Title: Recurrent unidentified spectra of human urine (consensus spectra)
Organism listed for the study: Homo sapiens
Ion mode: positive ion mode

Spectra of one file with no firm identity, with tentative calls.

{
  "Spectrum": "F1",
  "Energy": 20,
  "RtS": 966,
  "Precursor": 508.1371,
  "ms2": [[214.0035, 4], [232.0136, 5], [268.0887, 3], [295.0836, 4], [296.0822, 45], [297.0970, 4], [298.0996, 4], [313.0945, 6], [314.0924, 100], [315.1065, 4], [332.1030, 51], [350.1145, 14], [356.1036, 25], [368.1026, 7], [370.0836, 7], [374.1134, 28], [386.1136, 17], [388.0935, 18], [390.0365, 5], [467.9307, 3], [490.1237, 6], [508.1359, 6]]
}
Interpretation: Ranked ion formulas (unconfirmed): C20H27N3NaO9S+, score 0.09. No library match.

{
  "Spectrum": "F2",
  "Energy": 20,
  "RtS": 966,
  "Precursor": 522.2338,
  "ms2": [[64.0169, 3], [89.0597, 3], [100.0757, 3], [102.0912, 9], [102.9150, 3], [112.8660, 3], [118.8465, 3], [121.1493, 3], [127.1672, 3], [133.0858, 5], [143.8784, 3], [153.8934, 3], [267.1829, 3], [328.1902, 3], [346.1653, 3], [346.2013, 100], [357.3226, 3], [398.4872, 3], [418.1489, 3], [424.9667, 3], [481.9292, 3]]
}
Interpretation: Losses from the precursor: C6H8O6 to 346.2013. Ion formula probably C26H36NO10+.

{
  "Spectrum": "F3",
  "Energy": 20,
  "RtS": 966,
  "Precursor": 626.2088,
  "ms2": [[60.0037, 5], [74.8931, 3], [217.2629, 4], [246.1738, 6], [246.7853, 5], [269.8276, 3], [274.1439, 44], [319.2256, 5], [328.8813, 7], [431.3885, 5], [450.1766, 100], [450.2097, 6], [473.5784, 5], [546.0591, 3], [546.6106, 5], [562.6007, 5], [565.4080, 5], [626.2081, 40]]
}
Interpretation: Losses from the precursor: C6H8O6 to 450.1766. Ion formula probably C28H36NO15+.

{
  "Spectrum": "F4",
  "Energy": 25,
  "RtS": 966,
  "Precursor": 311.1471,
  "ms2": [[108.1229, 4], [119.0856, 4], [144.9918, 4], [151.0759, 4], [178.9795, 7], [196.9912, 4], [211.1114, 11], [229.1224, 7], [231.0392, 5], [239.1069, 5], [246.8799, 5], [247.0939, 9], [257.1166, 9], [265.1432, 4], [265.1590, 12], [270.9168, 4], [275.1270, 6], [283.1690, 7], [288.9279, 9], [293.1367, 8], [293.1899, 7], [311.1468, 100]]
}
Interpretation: Losses from the precursor: H2O to 293.1367, 2 H2O to 275.1270, 3 H2O to 257.1166. By mass alone: 119.0856 C9H11+. No formula scored well. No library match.

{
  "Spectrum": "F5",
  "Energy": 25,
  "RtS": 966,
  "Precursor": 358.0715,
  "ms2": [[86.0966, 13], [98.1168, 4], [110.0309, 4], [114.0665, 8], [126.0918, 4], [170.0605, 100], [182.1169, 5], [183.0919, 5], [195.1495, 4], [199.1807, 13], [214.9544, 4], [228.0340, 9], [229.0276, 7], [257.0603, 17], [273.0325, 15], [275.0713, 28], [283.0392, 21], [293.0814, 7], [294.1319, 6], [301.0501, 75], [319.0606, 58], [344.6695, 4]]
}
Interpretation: Losses from the precursor: C2H5NO2 to 283.0392. By mass alone: 114.0665 C4H8N3O+, 86.0966 C5H12N+. No formula scored well. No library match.

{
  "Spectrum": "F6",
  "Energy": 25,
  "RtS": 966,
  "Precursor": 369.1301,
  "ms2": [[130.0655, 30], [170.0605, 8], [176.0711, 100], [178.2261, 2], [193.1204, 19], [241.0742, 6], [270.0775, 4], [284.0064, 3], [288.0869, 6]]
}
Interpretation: By mass alone: 130.0655 C9H8N+. Commonly read as 130.0655 (indole methylene), though other structures fit. Ranked ion formulas (unconfirmed): C16H21N2O8+, score 0.21. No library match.

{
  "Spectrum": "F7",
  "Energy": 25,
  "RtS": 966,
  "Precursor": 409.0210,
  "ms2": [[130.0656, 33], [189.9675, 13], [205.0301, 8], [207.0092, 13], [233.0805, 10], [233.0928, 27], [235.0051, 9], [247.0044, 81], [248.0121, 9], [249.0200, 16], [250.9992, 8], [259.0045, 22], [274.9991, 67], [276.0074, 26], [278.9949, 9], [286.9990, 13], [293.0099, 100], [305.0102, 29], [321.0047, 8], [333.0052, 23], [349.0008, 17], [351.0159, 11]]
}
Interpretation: Losses from the precursor: C2H4O2 to 349.0008. By mass alone: 130.0656 C9H8N+. Commonly read as 130.0656 (indole methylene), though other structures fit. No formula scored well. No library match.

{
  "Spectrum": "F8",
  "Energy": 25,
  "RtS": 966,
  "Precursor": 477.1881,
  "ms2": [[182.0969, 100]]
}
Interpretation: Ion formula probably C23H29N2O9+. Another ion of the same compound would help confirm this.

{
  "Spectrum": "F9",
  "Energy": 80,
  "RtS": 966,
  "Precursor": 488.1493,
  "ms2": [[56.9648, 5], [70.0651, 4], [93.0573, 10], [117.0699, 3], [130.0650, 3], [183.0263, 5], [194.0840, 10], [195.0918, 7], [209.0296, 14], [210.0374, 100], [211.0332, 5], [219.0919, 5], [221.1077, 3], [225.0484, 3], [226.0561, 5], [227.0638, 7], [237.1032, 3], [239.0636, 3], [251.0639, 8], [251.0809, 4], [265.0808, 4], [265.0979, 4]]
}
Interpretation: Ranked ion formulas (unconfirmed): C23H26N3O7S+, score 0.45. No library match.

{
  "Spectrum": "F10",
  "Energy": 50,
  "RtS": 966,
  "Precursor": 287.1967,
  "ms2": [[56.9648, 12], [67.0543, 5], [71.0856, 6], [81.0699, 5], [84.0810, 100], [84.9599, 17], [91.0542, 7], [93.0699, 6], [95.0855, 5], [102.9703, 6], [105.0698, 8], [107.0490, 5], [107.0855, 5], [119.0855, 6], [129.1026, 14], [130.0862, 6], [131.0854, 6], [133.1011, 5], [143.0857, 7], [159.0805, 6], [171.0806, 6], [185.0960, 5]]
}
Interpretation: Ion C14H27N2O4+, likely [M+H]+ of C14H26N2O4; structure open. Class: Carboxylic acids and derivatives. This scan alone may not settle the call.
Possible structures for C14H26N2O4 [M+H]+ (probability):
- CCCCCC(=O)NCCCCC(NC(C)=O)C(=O)O (in silico): 10%
- not listed: 90%

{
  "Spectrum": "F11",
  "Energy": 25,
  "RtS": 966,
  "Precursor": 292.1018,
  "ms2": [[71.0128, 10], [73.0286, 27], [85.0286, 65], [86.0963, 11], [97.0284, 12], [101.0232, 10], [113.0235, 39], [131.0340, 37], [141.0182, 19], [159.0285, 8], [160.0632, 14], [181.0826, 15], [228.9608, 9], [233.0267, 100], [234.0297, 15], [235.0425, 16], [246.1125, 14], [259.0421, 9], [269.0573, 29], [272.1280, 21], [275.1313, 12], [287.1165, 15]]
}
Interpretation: By mass alone: 141.0182 C6H5O4+, 131.0340 C5H7O4+, 113.0235 C5H5O3+, 97.0284 C5H5O2+, 86.0963 C5H12N+, 85.0286 C4H5O2+, 73.0286 C3H5O2+, 71.0128 C3H3O2+. No formula scored well. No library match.

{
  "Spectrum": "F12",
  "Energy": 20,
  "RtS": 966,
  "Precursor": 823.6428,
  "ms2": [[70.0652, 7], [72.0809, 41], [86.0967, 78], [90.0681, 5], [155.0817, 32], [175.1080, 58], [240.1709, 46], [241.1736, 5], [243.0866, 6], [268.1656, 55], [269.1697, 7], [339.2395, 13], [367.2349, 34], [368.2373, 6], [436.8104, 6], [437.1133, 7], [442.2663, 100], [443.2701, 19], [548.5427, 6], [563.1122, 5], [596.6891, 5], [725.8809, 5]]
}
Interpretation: By mass alone: 155.0817 C7H11N2O2+, 86.0967 C5H12N+, 72.0809 C4H10N+, 70.0652 C4H8N+. Commonly read as 86.0967 (leucine or isoleucine immonium), though other structures fit. No formula scored well. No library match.

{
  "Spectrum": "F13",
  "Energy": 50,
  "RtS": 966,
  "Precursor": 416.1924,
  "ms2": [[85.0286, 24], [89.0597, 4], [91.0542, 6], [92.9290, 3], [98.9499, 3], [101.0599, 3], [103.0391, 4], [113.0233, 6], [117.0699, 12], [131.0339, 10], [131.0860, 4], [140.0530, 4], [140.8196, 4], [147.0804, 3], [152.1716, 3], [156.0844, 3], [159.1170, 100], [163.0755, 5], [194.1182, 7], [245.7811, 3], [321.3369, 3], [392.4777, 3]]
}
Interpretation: Ion C19H30NO9+, likely [M+NH4]+ of C19H26O9; structure open. This scan alone may not settle the call.

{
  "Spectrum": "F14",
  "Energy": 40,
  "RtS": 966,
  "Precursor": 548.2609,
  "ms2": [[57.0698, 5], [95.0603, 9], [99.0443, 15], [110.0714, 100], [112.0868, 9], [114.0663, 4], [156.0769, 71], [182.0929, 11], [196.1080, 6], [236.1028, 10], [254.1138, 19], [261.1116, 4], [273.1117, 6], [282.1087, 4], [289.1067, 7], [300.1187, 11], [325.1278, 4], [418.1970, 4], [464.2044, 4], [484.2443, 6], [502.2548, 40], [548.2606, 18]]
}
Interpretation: Losses from the precursor: CH2O2 to 502.2548. Ion formula probably C27H38N3O9+.

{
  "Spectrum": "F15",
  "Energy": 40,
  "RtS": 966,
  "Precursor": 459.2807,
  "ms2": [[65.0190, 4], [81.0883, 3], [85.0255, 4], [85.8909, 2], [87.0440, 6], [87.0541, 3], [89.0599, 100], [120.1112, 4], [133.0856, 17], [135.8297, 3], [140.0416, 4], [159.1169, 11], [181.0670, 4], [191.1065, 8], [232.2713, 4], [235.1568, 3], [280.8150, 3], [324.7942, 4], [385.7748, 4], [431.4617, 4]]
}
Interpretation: By mass alone: 159.1169 C12H15+, 89.0599 C4H9O2+, 87.0440 C4H7O2+. Commonly read as 89.0599 (polyethylene glycol unit), though other structures fit. Ranked ion formulas (unconfirmed): C20H43O11+, score 0.24. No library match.

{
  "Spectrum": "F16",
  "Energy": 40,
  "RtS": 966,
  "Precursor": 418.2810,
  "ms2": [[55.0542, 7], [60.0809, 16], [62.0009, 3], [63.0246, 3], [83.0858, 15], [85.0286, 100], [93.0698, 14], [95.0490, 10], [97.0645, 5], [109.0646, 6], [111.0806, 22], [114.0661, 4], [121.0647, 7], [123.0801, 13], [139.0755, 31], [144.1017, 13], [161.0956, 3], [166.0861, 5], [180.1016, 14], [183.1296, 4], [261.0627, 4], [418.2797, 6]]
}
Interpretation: A weak lead: CAR 14:1;O3, C21H39NO7, [M+H]+.

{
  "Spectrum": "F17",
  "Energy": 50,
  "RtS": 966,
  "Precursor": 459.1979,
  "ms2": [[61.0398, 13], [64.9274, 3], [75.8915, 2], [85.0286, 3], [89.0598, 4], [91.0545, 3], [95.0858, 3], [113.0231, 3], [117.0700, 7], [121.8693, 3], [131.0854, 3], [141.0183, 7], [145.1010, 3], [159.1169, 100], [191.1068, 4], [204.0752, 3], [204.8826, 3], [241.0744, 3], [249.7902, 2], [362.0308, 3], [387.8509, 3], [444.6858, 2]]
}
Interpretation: By mass alone: 159.1169 C12H15+, 141.0183 C6H5O4+, 117.0700 C9H9+. Ranked ion formulas (unconfirmed): C20H31N2O10+, score 0.58. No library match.

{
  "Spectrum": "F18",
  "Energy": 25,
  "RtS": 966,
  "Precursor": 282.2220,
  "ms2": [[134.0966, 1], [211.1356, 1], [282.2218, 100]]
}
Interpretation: Ion formula C20H28N+; adduct and structure open.

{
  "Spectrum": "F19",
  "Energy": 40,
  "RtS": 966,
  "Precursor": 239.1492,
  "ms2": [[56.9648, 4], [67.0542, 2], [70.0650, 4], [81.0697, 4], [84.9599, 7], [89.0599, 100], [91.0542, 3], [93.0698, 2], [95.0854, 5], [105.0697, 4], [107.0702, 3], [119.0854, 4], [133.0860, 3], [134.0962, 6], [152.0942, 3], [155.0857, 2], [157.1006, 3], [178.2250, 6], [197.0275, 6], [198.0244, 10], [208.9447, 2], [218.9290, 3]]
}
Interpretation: Tentatively pentaethylene glycol, OCCOCCOCCOCCOCCO or a related isomer (C10H22O6, [M+H]+). Class: Organooxygen compounds.
Possible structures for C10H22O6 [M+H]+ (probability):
- pentaethylene glycol, OCCOCCOCCOCCOCCO: 43%
- not listed: 57%

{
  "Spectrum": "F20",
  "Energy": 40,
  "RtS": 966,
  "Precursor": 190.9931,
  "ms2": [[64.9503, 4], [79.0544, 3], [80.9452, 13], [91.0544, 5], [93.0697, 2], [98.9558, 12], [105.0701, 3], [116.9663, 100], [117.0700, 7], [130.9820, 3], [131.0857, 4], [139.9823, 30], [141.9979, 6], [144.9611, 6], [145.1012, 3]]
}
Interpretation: Reads as inorganic or metal-containing ion.

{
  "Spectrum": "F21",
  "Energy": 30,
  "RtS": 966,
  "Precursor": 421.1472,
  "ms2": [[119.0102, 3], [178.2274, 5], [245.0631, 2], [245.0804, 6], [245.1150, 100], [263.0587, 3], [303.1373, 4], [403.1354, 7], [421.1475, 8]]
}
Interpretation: Losses from the precursor: C6H8O6 to 245.1150. Assigned ions: 245.1150 C13H18NaO3+, 245.0804 C14H13O4+. Ion C19H26NaO9+, likely [M+Na]+ of C19H26O9; structure open.

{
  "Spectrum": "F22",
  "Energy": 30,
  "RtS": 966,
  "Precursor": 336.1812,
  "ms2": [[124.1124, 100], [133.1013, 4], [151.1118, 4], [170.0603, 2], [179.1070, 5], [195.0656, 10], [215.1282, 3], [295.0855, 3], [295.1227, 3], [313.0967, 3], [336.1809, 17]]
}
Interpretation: Fragment formulas: 195.0656 C10H11O4+, 124.1124 C8H14N+. Tentatively COc1cc(C(=O)OC2CC3CCC(C2)N3C)cc(OC)c1OC (C18H25NO5, [M+H]+).
Possible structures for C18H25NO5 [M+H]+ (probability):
- COc1cc(C(=O)OC2CC3CCC(C2)N3C)cc(OC)c1OC: 54%
- not listed: 46%
